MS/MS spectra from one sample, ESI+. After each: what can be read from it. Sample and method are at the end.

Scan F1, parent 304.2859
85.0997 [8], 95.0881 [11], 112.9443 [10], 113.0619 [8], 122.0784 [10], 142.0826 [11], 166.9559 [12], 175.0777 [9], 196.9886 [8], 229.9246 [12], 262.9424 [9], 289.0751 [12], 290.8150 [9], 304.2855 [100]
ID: Ion formula probably C17H38NO3+. A better scan would help confirm this. Retention time: 195 s.

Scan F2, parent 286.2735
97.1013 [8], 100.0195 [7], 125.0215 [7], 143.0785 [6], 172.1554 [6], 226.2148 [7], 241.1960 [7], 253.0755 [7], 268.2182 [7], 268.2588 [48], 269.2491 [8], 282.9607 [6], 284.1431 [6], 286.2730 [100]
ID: Ion formula C17H36NO2+; adduct and structure open. Retention time: 210 s.

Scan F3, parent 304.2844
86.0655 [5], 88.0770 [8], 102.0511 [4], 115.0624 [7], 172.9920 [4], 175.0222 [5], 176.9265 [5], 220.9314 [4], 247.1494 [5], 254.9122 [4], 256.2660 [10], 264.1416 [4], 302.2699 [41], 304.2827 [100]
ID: Ion formula probably C17H38NO3+. Retention time: 211 s.

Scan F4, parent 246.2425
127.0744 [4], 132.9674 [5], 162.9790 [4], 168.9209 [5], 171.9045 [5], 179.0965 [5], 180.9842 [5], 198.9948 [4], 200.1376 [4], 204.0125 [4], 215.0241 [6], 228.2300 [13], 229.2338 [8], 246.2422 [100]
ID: Ion formula C14H32NO2+; adduct and structure open. Retention time: 167 s.

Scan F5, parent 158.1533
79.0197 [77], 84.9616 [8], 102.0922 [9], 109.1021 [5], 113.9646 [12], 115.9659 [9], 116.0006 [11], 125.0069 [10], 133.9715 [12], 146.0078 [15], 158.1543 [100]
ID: Ion formula probably C9H20NO+. A better scan would help confirm this. Much of the strong signal is not assigned to this ion. Retention time: 184 s.

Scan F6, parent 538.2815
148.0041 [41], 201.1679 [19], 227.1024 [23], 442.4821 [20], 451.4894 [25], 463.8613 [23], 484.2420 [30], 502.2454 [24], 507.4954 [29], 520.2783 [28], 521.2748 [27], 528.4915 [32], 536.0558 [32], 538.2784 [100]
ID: Ion formula probably C26H45NNaO7S+. Retention time: 164 s.

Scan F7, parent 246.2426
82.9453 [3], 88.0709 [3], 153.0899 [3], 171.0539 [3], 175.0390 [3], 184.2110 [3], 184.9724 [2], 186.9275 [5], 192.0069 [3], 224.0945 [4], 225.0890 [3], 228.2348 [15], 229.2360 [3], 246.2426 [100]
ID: Ion formula probably C14H32NO2+. Retention time: 166 s.

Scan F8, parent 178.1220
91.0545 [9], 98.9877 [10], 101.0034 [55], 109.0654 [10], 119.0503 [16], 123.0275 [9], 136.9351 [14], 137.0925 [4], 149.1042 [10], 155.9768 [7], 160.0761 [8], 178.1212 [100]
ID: Ion formula probably C11H16NO+. Retention time: 163 s.

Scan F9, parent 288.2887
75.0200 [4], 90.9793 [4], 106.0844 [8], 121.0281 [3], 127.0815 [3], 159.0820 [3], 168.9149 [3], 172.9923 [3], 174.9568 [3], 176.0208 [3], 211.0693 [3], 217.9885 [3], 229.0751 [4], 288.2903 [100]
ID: Ion formula probably C17H38NO2+. Retention time: 190 s.

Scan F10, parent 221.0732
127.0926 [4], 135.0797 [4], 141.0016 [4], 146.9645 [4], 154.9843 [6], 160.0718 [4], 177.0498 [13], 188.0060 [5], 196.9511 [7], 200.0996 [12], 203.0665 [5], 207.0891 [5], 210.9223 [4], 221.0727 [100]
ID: Ion formula C11H13N2OS+; adduct and structure open. A better scan would help confirm this. Retention time: 168 s.

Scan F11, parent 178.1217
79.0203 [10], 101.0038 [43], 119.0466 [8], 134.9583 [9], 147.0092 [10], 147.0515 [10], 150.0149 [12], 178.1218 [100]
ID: Ion formula probably C11H16NO+. A better scan would help confirm this. Retention time: 177 s.

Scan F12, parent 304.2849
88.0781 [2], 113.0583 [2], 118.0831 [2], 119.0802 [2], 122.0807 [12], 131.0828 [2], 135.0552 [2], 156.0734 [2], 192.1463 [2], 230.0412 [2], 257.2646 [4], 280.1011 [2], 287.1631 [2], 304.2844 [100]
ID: Ion formula probably C17H38NO3+. A better scan would help confirm this. Retention time: 198 s.

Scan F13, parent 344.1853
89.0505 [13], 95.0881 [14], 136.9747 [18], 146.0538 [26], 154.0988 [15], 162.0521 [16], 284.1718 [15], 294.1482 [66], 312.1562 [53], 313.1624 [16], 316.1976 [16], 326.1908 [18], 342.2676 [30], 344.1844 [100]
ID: Ion formula C20H26NO4+; adduct and structure open. Retention time: 195 s.

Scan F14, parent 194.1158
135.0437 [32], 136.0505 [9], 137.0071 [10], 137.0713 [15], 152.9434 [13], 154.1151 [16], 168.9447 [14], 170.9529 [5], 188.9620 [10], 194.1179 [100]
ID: Ion formula probably C11H16NO2+. A better scan would help confirm this. Retention time: 174 s.

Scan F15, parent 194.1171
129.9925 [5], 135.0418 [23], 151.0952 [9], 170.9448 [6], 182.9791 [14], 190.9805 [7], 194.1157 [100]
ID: Ion formula probably C11H16NO2+. A better scan would help confirm this. Retention time: 207 s.

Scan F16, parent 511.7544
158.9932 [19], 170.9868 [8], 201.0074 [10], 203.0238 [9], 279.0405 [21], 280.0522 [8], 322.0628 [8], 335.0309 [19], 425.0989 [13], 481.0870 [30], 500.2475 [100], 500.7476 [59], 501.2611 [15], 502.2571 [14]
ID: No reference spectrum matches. Formula: undetermined. Retention time: 189 s.

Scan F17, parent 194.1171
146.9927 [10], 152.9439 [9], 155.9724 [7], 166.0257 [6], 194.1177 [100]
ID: Ion formula probably C11H16NO2+. Retention time: 209 s.

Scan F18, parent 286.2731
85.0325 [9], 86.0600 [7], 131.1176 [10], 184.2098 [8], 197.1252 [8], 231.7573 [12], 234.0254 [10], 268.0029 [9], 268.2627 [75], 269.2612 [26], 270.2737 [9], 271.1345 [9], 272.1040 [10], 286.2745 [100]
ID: C17H36NO2+; most likely C17H35NO2 as [M+H]+. No structure assigned. Retention time: 211 s.

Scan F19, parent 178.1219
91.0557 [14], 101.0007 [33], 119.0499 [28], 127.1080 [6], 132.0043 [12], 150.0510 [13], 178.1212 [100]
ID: Ion formula probably C11H16NO+. A better scan would help confirm this. Retention time: 170 s.

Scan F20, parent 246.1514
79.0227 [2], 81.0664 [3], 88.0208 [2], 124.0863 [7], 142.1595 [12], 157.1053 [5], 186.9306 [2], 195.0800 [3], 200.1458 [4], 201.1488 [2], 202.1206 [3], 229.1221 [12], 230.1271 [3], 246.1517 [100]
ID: Ion formula probably C12H24NO2S+. Retention time: 171 s.

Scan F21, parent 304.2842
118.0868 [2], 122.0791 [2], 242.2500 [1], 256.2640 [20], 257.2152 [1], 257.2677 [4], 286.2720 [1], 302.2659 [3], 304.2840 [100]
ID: Tentatively N,N-bis(2-hydroxyethyl)tridecan-1-amine oxide, CCCCCCCCCCCCC[N+]([O-])(CCO)CCO or a related isomer (C17H37NO3, [M+H]+). Likely class: Organonitrogen compounds. Retention time: 206 s.
Chance of each structure for C17H37NO3 [M+H]+: 48% N,N-bis(2-hydroxyethyl)tridecan-1-amine oxide, CCCCCCCCCCCCC[N+]([O-])(CCO)CCO | 52% none of these
Peak assignments: 118.0868 = C5H12NO2+ | 256.2640 = C16H34NO+ loss of CH4O2 | 304.2840 = C17H38NO3+ (precursor)

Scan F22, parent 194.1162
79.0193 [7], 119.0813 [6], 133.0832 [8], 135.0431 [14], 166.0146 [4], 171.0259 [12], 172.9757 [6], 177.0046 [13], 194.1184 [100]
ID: Ion formula probably C11H16NO2+. A better scan would help confirm this. Retention time: 165 s.

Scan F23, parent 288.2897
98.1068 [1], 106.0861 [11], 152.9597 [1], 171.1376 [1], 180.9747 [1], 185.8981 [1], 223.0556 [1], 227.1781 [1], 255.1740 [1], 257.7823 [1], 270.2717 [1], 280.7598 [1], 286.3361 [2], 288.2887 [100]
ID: C17H38NO2+; most likely C17H37NO2 as [M+H]+. No structure assigned. Retention time: 197 s.

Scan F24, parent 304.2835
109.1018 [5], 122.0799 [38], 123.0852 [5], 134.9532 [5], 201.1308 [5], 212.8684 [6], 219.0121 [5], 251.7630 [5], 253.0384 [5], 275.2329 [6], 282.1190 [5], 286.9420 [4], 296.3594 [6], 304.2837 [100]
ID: Ion formula probably C17H38NO3+. Retention time: 200 s.

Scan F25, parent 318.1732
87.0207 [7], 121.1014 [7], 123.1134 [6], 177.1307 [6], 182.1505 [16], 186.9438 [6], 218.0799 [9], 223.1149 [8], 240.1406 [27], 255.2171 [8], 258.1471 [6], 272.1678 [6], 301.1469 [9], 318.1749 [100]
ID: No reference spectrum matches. Formula: undetermined. Precursor loses NH3 to 301.1469, CH2O2 to 272.1678. Low-mass fragments fit 121.1014 C9H13+. Retention time: 164 s.

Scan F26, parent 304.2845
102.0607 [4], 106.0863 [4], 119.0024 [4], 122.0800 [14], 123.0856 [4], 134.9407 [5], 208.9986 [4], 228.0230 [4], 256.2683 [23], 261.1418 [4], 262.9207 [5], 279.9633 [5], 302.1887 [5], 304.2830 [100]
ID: Ion formula probably C17H38NO3+. A better scan would help confirm this. Retention time: 202 s.

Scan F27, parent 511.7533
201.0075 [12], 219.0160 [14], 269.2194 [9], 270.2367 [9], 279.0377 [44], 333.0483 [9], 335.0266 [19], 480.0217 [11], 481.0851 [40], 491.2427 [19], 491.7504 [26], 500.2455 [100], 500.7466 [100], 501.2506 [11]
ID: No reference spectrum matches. Formula: undetermined. Retention time: 188 s.

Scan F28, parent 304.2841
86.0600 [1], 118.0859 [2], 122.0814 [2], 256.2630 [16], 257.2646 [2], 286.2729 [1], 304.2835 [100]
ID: Tentatively N,N-bis(2-hydroxyethyl)tridecan-1-amine oxide, CCCCCCCCCCCCC[N+]([O-])(CCO)CCO or a related isomer (C17H37NO3, [M+H]+). Likely class: Organonitrogen compounds. Retention time: 204 s.
Chance of each structure for C17H37NO3 [M+H]+: 49% N,N-bis(2-hydroxyethyl)tridecan-1-amine oxide, CCCCCCCCCCCCC[N+]([O-])(CCO)CCO | 51% none of these
Peak assignments: 118.0859 = C5H12NO2+ | 122.0814 = C4H12NO3+ | 256.2630 = C16H34NO+ loss of CH4O2 | 286.2729 = C17H36NO2+ loss of H2O | 304.2835 = C17H38NO3+ (precursor)

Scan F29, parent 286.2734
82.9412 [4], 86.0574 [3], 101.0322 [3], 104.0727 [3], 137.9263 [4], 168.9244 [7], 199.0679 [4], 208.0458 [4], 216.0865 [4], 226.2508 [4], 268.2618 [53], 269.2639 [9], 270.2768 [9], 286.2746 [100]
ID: C17H36NO2+; most likely C17H35NO2 as [M+H]+. No structure assigned. Retention time: 209 s.
Peak assignments: 226.2508 = C15H32N+ loss of C2H4O2 | 268.2618 = C17H34NO+ loss of H2O | 286.2746 = C17H36NO2+ (precursor)

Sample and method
Source: Mus musculus
Acquired on: Bruker impact HD (Q-TOF)
Study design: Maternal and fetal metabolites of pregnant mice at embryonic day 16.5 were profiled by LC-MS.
Time: embryonic day 16.5
Project: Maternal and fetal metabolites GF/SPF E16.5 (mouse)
Tags: Fetomaternal, Germ-Free, Pregnancy, Microbiome
Accession: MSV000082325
